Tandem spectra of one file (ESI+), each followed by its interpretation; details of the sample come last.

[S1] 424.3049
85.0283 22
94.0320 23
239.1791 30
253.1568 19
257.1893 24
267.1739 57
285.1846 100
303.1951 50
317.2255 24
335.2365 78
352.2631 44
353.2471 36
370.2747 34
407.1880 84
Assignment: Tentative composition C24H42NO5+. RT = 11.0 min

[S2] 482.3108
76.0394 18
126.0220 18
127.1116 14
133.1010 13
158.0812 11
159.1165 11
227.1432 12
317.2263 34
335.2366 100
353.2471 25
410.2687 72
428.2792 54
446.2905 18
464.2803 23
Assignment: C26H44NO7+; most likely C26H43NO7 as [M+H]+. No structure assigned. RT = 11.0 min.
Peak assignments: 446.2905 = C26H40NO5+ (loss of 2 H2O); 428.2792 = C26H38NO4+ (loss of 3 H2O); 410.2687 = C26H36NO3+ (loss of H8O4); 353.2471 = C24H33O2+; 335.2366 = C24H31O+; 317.2263 = C24H29+; 227.1432 = C16H19O+; 159.1165 = C12H15+; 158.0812 = C7H12NO3+; 133.1010 = C10H13+; 127.1116 = C8H15O+; 76.0394 = C2H6NO2+

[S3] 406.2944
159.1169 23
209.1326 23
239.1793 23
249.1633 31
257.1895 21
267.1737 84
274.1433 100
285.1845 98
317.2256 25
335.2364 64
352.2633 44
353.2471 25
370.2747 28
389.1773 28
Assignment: Tentative composition C24H40NO4+. RT = 11.1 min

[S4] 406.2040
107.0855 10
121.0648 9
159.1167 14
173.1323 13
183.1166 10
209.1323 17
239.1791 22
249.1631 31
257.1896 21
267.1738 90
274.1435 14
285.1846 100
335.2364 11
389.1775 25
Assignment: C22H32NO4S+; most likely C22H31NO4S as [M+H]+. No structure assigned. RT = 11.1 min.
Peak assignments: 389.1775 = C22H29O4S+ (loss of NH3); 285.1846 = C19H25O2+; 274.1435 = C16H20NO3+; 267.1738 = C19H23O+; 257.1896 = C18H25O+; 249.1631 = C19H21+; 239.1791 = C18H23+; 209.1323 = C16H17+; 183.1166 = C14H15+; 173.1323 = C13H17+; 159.1167 = C12H15+; 121.0648 = C8H9O+; 107.0855 = C8H11+

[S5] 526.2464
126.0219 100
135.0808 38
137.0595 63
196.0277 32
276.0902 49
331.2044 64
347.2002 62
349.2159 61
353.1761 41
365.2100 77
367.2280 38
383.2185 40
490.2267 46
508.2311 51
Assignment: Tentative composition C26H40NO8S+. RT = 11.1 min.
Peak assignments: 490.2267 = C26H36NO6S+ (loss of 2 H2O); 367.2280 = C24H31O3+; 365.2100 = C24H29O3+; 349.2159 = C24H29O2+; 347.2002 = C24H27O2+; 331.2044 = C24H27O+; 276.0902 = C11H18NO5S+; 196.0277 = C5H10NO5S+; 137.0595 = C8H9O2+; 135.0808 = C9H11O+; 126.0219 = C2H8NO3S+

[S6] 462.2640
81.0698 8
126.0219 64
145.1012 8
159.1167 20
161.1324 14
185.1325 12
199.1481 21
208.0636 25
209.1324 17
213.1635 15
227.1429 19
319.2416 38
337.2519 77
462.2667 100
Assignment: Tentative composition C26H40NO4S+. RT = 11.1 min.
Peak assignments: 462.2667 = C26H40NO4S+ (precursor); 337.2519 = C24H33O+; 319.2416 = C24H31+; 227.1429 = C16H19O+; 213.1635 = C16H21+; 209.1324 = C16H17+; 208.0636 = C7H14NO4S+; 199.1481 = C15H19+; 185.1325 = C14H17+; 161.1324 = C12H17+; 159.1167 = C12H15+; 145.1012 = C11H13+; 126.0219 = C2H8NO3S+; 81.0698 = C6H9+

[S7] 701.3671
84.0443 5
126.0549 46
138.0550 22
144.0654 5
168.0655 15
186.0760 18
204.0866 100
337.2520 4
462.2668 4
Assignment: Tentative composition C34H57N2O11S+. RT = 11.1 min.
Peak assignments: 462.2668 = C26H40NO4S+; 204.0866 = C8H14NO5+; 186.0760 = C8H12NO4+; 168.0655 = C8H10NO3+; 144.0654 = C6H10NO3+; 138.0550 = C7H8NO2+; 126.0549 = C6H8NO2+; 84.0443 = C4H6NO+

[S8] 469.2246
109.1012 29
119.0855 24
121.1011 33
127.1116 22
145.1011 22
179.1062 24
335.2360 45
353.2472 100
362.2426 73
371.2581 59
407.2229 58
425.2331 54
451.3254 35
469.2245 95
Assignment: By mass alone: 145.1011 C11H13+, 127.1116 C8H15O+, 121.1011 C9H13+, 119.0855 C9H11+, 109.1012 C8H13+. RT = 11.2 min

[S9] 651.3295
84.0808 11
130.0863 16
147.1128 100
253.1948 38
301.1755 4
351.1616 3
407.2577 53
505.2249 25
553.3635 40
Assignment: By mass alone: 147.1128 C6H15N2O2+, 130.0863 C6H12NO2+, 84.0808 C5H10N+. Ranked ion formulas (unconfirmed): C33H51N2O9S+ 0.21. RT = 11.2 min

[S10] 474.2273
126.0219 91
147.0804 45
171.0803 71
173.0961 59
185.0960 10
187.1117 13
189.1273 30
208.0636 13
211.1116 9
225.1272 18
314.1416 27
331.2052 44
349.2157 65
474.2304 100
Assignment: Ranked ion formulas (unconfirmed): C21H36N3O7S+ 0.09. RT = 11.2 min

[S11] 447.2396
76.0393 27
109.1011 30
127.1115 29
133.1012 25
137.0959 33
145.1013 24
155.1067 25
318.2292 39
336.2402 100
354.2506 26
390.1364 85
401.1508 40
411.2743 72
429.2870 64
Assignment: By mass alone: 155.1067 C9H15O2+, 145.1013 C11H13+, 137.0959 C9H13O+, 133.1012 C10H13+, 127.1115 C8H15O+, 109.1011 C8H13+, 76.0393 C2H6NO2+. RT = 11.2 min

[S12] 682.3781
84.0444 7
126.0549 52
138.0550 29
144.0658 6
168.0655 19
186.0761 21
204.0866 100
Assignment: Tentative composition C35H56NO12+. RT = 11.2 min.
Peak assignments: 204.0866 = C8H14NO5+; 186.0761 = C8H12NO4+; 168.0655 = C8H10NO3+; 144.0658 = C6H10NO3+; 138.0550 = C7H8NO2+; 126.0549 = C6H8NO2+; 84.0444 = C4H6NO+

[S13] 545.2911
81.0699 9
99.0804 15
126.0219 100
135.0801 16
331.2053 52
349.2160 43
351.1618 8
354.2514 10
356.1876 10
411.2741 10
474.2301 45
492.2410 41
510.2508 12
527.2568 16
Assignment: C26H45N2O8S+; most likely C26H41NO8S as [M+NH4]+. No structure assigned. This ion alone may not settle the call. RT = 11.2 min.
Peak assignments: 510.2508 = C26H40NO7S+ (loss of H2O + NH3); 492.2410 = C26H38NO6S+ (loss of 2 H2O + NH3); 474.2301 = C26H36NO5S+ (loss of H9NO3); 411.2741 = C23H39O6+; 356.1876 = C18H30NO4S+; 354.2514 = C19H34N2O4+•; 351.1618 = C19H27O4S+; 135.0801 = C9H11O+; 126.0219 = C2H8NO3S+; 99.0804 = C6H11O+; 81.0699 = C6H9+

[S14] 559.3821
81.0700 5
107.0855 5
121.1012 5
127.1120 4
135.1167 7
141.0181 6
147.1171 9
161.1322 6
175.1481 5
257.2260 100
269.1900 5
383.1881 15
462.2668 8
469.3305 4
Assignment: Tentative composition C30H55O9+. A better scan would help confirm this. RT = 11.2 min.
Peak assignments: 469.3305 = C30H45O4+ (loss of H10O5); 269.1900 = C19H25O+; 257.2260 = C19H29+; 175.1481 = C13H19+; 161.1322 = C12H17+; 147.1171 = C11H15+; 141.0181 = C6H5O4+; 135.1167 = C10H15+; 127.1120 = C8H15O+; 121.1012 = C9H13+; 107.0855 = C8H11+; 81.0700 = C6H9+

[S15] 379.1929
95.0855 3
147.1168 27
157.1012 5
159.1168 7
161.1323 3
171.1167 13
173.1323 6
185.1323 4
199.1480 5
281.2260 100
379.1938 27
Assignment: Tentative composition C21H31O4S+. RT = 11.2 min.
Peak assignments: 379.1938 = C21H31O4S+ (precursor); 281.2260 = C21H29+ (loss of H2O4S); 199.1480 = C15H19+; 185.1323 = C14H17+; 173.1323 = C13H17+; 171.1167 = C13H15+; 159.1168 = C12H15+; 157.1012 = C12H13+; 147.1168 = C11H15+

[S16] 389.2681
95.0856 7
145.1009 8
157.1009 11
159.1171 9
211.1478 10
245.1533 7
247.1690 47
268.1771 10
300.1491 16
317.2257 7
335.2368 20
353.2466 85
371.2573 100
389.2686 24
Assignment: Ion formula C24H37O4+; adduct and structure open. A better scan would help confirm this. RT = 11.3 min.
Peak assignments: 389.2686 = C24H37O4+ (precursor); 371.2573 = C24H35O3+ (loss of H2O); 353.2466 = C24H33O2+ (loss of 2 H2O); 335.2368 = C24H31O+ (loss of 3 H2O); 317.2257 = C24H29+ (loss of H8O4); 247.1690 = C16H23O2+; 245.1533 = C16H21O2+; 211.1478 = C16H19+; 159.1171 = C12H15+; 157.1009 = C12H13+; 145.1009 = C11H13+; 95.0856 = C7H11+

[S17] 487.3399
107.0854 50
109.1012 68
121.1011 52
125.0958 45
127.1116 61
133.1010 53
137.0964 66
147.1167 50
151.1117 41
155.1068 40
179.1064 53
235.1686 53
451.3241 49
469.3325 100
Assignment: Ranked ion formulas (unconfirmed): C30H47O5+ 0.85. Under C30H47O5+: main product ions: 469.3325 C30H45O4+, 235.1686 C15H23O2+, 179.1064 C11H15O2+, 155.1068 C9H15O2+, 151.1117 C10H15O+, 147.1167 C11H15+, 137.0964 C9H13O+, 133.1010 C10H13+, 127.1116 C8H15O+, 125.0958 C8H13O+, 121.1011 C9H13+, 109.1012 C8H13+, 107.0854 C8H11+. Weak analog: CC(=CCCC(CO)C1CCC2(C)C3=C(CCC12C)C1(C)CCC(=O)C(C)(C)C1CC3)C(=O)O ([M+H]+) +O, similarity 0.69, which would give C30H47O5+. RT = 11.3 min

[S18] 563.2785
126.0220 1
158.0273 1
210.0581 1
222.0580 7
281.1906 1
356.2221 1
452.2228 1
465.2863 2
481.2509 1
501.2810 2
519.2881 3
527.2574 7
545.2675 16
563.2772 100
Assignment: Mass differences fit H2O to 545.2675, 2 H2O to 527.2574, CO2 to 519.2881. Ranked ion formulas (unconfirmed): C29H43N2O7S+ 0.67. Top candidate: [M+H]+ of C29H42N2O7S. Under C29H43N2O7S+: fragment formulas: 545.2675 C29H41N2O6S+, 527.2574 C29H39N2O5S+, 519.2881 C28H43N2O5S+, 481.2509 C28H37N2O3S+, 465.2863 C26H41O7+, 356.2221 C22H30NO3+, 281.1906 C20H25O+, 222.0580 C11H12NO2S+, 210.0581 C10H12NO2S+, 158.0273 C6H8NO2S+, 126.0220 C2H8NO3S+. RT = 11.3 min

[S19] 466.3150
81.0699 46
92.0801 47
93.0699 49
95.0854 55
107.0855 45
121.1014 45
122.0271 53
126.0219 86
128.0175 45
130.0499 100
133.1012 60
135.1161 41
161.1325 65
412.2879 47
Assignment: Tentative composition C26H44NO6+. RT = 11.3 min.
Peak assignments: 161.1325 = C12H17+; 135.1161 = C10H15+; 133.1012 = C10H13+; 130.0499 = C5H8NO3+; 121.1014 = C9H13+; 107.0855 = C8H11+; 95.0854 = C7H11+; 93.0699 = C7H9+; 81.0699 = C6H9+

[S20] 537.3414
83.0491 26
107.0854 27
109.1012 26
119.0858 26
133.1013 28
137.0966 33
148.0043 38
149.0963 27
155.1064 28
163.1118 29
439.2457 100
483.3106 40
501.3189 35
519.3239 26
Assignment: Ion formula C30H49O8+; adduct and structure open. RT = 11.3 min.
Peak assignments: 501.3189 = C30H45O6+ (loss of 2 H2O); 483.3106 = C30H43O5+ (loss of 3 H2O); 163.1118 = C11H15O+; 155.1064 = C9H15O2+; 149.0963 = C10H13O+; 137.0966 = C9H13O+; 133.1013 = C10H13+; 119.0858 = C9H11+; 109.1012 = C8H13+; 107.0854 = C8H11+; 83.0491 = C5H7O+

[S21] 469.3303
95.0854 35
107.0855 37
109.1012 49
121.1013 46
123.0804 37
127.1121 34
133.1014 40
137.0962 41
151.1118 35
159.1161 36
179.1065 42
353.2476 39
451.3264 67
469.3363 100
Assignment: By mass alone: 151.1118 C10H15O+, 137.0962 C9H13O+, 133.1014 C10H13+, 127.1121 C8H15O+, 123.0804 C8H11O+, 121.1013 C9H13+, 109.1012 C8H13+, 107.0855 C8H11+, 95.0854 C7H11+. RT = 11.3 min

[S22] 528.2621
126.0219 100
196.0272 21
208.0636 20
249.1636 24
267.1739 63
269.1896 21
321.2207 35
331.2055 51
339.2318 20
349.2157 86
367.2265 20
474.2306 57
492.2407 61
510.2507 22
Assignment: C26H42NO8S+; most likely C26H41NO8S as [M+H]+. No structure assigned. RT = 11.3 min.
Peak assignments: 510.2507 = C26H40NO7S+ (loss of H2O); 492.2407 = C26H38NO6S+ (loss of 2 H2O); 474.2306 = C26H36NO5S+ (loss of 3 H2O); 367.2265 = C24H31O3+; 349.2157 = C24H29O2+; 339.2318 = C23H31O2+; 331.2055 = C24H27O+; 321.2207 = C23H29O+; 269.1896 = C19H25O+; 267.1739 = C19H23O+; 249.1636 = C19H21+; 208.0636 = C7H14NO4S+; 196.0272 = C5H10NO5S+; 126.0219 = C2H8NO3S+

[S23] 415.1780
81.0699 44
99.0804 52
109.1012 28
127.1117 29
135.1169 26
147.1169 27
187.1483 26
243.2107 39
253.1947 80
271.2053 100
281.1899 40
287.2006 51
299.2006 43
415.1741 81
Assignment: C20H31O7S+; most likely C20H30O7S as [M+H]+. No structure assigned. RT = 11.3 min.
Peak assignments: 415.1741 = C20H31O7S+ (precursor); 287.2006 = C19H27O2+; 271.2053 = C19H27O+; 253.1947 = C19H25+; 243.2107 = C18H27+; 187.1483 = C14H19+; 147.1169 = C11H15+; 135.1169 = C10H15+; 127.1117 = C8H15O+; 109.1012 = C8H13+; 99.0804 = C6H11O+; 81.0699 = C6H9+

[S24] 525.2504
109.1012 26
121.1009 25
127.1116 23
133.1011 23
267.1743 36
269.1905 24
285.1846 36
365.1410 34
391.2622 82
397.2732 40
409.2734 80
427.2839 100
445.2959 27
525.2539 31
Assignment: By mass alone: 133.1011 C10H13+, 127.1116 C8H15O+, 121.1009 C9H13+, 109.1012 C8H13+. RT = 11.3 min

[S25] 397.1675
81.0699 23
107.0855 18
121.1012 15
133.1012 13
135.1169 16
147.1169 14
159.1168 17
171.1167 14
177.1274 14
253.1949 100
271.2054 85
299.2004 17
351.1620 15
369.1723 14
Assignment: Tentative composition C20H29O6S+. RT = 11.3 min.
Peak assignments: 369.1723 = C19H29O5S+ (loss of CO); 351.1620 = C19H27O4S+ (loss of CH2O2); 299.2004 = C20H27O2+ (loss of H2O4S); 271.2054 = C19H27O+; 253.1949 = C19H25+; 177.1274 = C12H17O+; 171.1167 = C13H15+; 159.1168 = C12H15+; 147.1169 = C11H15+; 135.1169 = C10H15+; 133.1012 = C10H13+; 121.1012 = C9H13+; 107.0855 = C8H11+; 81.0699 = C6H9+

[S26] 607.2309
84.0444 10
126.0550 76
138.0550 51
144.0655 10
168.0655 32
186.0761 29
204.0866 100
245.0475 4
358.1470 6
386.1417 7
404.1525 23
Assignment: C29H39N2O10S+; most likely C29H38N2O10S as [M+H]+. No structure assigned. RT = 11.3 min.
Peak assignments: 404.1525 = C21H26NO5S+; 386.1417 = C21H24NO4S+; 358.1470 = C20H24NO3S+; 204.0866 = C8H14NO5+; 186.0761 = C8H12NO4+; 168.0655 = C8H10NO3+; 144.0655 = C6H10NO3+; 138.0550 = C7H8NO2+; 126.0550 = C6H8NO2+; 84.0444 = C4H6NO+

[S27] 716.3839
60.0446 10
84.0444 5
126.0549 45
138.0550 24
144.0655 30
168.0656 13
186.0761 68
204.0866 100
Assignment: Tentative composition C35H58NO14+. RT = 11.4 min.
Peak assignments: 204.0866 = C8H14NO5+; 186.0761 = C8H12NO4+; 168.0656 = C8H10NO3+; 144.0655 = C6H10NO3+; 138.0550 = C7H8NO2+; 126.0549 = C6H8NO2+; 84.0444 = C4H6NO+; 60.0446 = C2H6NO+

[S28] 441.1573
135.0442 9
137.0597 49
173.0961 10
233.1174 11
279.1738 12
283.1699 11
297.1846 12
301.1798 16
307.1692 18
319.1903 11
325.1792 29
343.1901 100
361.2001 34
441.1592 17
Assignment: Tentative composition C21H29O8S+. RT = 11.4 min.
Peak assignments: 441.1592 = C21H29O8S+ (precursor); 361.2001 = C21H29O5+ (loss of SO3); 343.1901 = C21H27O4+ (loss of H2O4S); 319.1903 = C19H27O4+; 301.1798 = C19H25O3+; 297.1846 = C20H25O2+; 283.1699 = C19H23O2+; 279.1738 = C20H23O+; 233.1174 = C14H17O3+; 173.0961 = C12H13O+; 137.0597 = C8H9O2+; 135.0442 = C8H7O2+
Possible structures for C21H28O8S [M+H]+ (probability): Cortisone sulfate, CC12CCC(=O)C=C1CCC1C2C(=O)CC2(C)C1CCC2(O)C(=O)COS(=O)(=O)O, p=39%; CC12CCC(=O)C=C1CCC1C2C(O)CC2(C=O)C(C(=O)COS(=O)(=O)O)CCC12, p=5%; not listed, p=56%

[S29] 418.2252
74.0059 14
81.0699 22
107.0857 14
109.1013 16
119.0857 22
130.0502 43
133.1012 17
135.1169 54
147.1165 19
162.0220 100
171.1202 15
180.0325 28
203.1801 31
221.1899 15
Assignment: C20H36NO6S+; most likely C20H35NO6S as [M+H]+. No structure assigned. RT = 11.4 min.
Peak assignments: 221.1899 = C15H25O+; 203.1801 = C15H23+; 180.0325 = C5H10NO4S+; 171.1202 = C10H19S+; 162.0220 = C5H8NO3S+; 147.1165 = C11H15+; 135.1169 = C10H15+; 133.1012 = C10H13+; 130.0502 = C5H8NO3+; 119.0857 = C9H11+; 109.1013 = C8H13+; 107.0857 = C8H11+; 81.0699 = C6H9+; 74.0059 = C2H4NS+
Possible structures for C20H35NO6S [M+H]+ (probability): CC(=O)NC(CS(=O)CC=C(C)CCC=C(C)CCC(O)C(C)(C)O)C(=O)O (in silico), p=15%; not listed, p=85%

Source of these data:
Source: Homo sapiens
Preparation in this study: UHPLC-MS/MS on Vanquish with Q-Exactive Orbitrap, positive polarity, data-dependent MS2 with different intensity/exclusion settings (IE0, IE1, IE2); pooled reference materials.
Sample: method: LC-MS/MS positive, data-dependent MS2 setting IE0; material: meconium
Title: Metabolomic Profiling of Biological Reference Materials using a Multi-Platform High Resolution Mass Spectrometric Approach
